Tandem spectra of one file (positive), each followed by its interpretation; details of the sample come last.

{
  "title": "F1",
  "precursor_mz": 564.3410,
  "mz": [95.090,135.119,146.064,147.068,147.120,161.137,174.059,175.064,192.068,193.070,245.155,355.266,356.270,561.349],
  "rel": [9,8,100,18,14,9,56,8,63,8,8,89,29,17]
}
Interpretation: Unassigned. tR 379 s.

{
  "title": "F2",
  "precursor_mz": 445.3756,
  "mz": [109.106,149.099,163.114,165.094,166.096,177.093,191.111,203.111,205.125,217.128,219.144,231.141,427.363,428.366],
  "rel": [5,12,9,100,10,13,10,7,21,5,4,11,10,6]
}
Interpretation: Tentative formulas, best first: C26H53O3S+ 0.12. tR 499 s.

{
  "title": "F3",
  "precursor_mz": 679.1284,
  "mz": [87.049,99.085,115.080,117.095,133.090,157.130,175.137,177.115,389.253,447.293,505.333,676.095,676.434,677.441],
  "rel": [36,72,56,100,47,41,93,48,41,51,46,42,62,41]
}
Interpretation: Not annotated. tR 546 s.

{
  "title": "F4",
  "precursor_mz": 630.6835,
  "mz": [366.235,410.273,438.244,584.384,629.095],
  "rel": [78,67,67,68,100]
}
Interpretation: Likely inorganic or metal-containing ion. This scan alone may not settle the call. tR 692 s.

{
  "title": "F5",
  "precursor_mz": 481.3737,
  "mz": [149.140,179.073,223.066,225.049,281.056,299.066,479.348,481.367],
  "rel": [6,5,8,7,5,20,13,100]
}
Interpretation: Likely siloxane background ion. This scan alone may not settle the call. tR 472 s.

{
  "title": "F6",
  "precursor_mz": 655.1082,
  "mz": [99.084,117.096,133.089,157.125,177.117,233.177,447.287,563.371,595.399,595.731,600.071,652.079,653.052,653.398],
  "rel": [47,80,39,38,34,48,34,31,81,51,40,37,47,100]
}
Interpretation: Unknown. tR 524 s.

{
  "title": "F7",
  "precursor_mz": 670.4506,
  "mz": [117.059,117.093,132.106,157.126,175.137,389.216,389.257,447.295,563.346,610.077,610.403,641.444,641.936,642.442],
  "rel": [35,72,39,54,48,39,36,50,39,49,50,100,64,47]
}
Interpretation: No confident match or formula. tR 511 s.

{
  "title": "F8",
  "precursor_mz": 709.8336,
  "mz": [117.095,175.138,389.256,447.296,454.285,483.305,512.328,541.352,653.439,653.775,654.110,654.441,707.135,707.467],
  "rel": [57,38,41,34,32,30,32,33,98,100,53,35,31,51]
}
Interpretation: Precursor loses C4H8 to 653.775. tR 611 s.

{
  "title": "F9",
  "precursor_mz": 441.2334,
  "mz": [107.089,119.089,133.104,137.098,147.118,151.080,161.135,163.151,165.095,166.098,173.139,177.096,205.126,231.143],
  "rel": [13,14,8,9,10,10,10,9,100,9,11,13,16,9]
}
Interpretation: No annotation. tR 421 s.

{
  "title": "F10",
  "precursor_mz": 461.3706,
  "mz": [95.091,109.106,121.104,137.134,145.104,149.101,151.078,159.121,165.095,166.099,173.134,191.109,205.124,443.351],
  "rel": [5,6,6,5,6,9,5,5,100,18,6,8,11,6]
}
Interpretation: Tentative composition C28H49N2O3+. Some main peaks are unassigned, so the spectrum may be mixed. tR 446 s.

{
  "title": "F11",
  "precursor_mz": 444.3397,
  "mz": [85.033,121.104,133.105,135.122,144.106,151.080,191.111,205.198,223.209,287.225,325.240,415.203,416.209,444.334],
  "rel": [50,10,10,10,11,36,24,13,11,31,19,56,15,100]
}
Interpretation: No confident match or formula. tR 359 s.

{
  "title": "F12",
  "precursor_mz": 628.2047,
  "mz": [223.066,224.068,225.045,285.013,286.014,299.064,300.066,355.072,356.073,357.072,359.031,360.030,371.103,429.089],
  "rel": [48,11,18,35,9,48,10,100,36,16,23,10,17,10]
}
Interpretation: Likely siloxane background ion. This scan alone may not settle the call. tR 543 s.

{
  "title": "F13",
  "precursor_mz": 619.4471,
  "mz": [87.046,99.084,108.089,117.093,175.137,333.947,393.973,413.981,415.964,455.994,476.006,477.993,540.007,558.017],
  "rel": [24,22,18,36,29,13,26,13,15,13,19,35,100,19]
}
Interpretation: Not annotated. tR 498 s.

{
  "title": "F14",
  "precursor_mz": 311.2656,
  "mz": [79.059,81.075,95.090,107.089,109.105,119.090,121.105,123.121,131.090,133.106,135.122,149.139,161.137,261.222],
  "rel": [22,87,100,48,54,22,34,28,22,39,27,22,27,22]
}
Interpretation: Not annotated. tR 397 s.

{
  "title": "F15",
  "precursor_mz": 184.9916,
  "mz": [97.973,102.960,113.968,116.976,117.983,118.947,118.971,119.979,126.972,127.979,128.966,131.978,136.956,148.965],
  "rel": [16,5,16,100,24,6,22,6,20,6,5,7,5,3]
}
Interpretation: Likely inorganic or metal-containing ion. tR 743 s.

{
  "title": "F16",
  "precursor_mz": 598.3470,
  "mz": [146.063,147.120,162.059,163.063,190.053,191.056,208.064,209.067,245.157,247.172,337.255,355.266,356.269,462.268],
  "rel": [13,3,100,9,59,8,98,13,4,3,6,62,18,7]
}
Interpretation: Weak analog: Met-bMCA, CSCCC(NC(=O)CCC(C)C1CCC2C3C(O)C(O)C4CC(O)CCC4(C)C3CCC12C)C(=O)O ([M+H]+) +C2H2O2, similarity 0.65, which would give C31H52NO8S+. tR 358 s.

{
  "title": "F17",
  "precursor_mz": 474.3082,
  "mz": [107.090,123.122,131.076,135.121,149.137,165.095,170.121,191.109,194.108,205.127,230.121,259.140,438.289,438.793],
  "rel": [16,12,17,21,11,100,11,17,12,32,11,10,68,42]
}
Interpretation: Precursor loses 2 H2O to 438.289. tR 428 s.

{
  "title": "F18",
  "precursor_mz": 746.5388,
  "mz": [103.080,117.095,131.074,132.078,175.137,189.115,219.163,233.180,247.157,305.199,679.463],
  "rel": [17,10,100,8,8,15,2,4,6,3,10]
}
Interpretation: Tentative composition C36H76NO14+. tR 382 s.
Peaks: 679.463: C35H67O12+ (CH9NO2 lost); 247.157: C12H23O5+

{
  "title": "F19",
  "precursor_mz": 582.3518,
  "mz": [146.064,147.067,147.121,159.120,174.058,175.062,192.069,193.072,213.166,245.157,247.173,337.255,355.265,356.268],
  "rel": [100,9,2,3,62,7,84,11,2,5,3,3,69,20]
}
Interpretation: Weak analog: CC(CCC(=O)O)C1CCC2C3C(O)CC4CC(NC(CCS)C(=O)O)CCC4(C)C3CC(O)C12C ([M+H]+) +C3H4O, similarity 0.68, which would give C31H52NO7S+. tR 377 s.

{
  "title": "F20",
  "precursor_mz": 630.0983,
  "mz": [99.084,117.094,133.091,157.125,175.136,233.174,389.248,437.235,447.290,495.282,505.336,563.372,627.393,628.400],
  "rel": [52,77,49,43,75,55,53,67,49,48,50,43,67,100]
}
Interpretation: Likely siloxane background ion. This scan alone may not settle the call. tR 540 s.

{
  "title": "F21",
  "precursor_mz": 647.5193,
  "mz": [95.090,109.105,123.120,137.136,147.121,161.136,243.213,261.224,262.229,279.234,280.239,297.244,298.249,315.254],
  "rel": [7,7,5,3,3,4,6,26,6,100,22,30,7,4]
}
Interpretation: Tentative composition C36H71O9+. tR 374 s.
Peaks: 297.244: C18H33O3+; 279.234: C18H31O2+; 261.224: C18H29O+; 243.213: C18H27+

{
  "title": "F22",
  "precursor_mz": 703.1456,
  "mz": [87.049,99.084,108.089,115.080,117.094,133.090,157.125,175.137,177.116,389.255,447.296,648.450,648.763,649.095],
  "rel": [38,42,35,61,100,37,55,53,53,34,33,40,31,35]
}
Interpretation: Likely siloxane background ion. This scan alone may not settle the call. tR 569 s.

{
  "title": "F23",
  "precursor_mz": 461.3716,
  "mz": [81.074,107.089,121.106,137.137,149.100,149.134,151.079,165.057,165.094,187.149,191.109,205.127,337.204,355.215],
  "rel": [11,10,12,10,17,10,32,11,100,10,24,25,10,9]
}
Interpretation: No annotation. tR 413 s.

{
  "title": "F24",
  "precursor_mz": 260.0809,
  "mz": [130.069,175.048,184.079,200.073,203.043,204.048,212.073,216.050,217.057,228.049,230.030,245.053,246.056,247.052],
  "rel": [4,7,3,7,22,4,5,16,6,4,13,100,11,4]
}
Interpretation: Tentative formulas, best first: C11H18NO2S2+ 0.12. tR 364 s.

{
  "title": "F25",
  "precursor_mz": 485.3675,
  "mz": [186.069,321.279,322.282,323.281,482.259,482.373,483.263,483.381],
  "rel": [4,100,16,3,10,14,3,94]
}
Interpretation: Tentative composition C29H50NaO4+. Another ion of the same compound would help confirm this. tR 488 s.

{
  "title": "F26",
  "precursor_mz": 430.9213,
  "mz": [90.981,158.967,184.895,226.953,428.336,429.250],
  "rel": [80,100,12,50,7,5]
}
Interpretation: Likely inorganic or metal-containing ion. tR 733 s.

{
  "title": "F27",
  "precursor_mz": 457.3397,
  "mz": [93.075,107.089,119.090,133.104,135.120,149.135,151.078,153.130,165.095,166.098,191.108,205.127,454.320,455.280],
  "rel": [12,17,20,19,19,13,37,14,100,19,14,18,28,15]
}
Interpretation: Tentative composition C23H45N4O5+. This spectrum alone may not be enough to confirm it. Some main peaks are unassigned, so the spectrum may be mixed. tR 416 s.

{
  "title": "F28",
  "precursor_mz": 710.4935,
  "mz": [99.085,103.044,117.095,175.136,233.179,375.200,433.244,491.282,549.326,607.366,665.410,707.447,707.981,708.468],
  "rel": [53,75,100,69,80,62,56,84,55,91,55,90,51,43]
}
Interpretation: Not annotated. tR 518 s.

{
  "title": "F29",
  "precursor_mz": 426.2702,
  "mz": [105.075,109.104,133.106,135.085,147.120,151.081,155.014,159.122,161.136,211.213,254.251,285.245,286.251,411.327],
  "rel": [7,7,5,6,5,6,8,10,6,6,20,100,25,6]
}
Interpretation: Tentative composition C26H36NO4+. This scan alone may not settle the call. tR 362 s.

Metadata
Sample origin: Mus musculus
Instrument: impact
Sample metadata: latitude and longitude as deposited: 32.84 N, 117.26 W; extract: 50% methanol; material: feces; health: Chagas disease (infected); infection phase: post; treatment: Trypanosoma cruzi infection (CL+Luc); method: LC-MS C18 positive ESI, maXis Impact; time: day 14 post-infection
Repository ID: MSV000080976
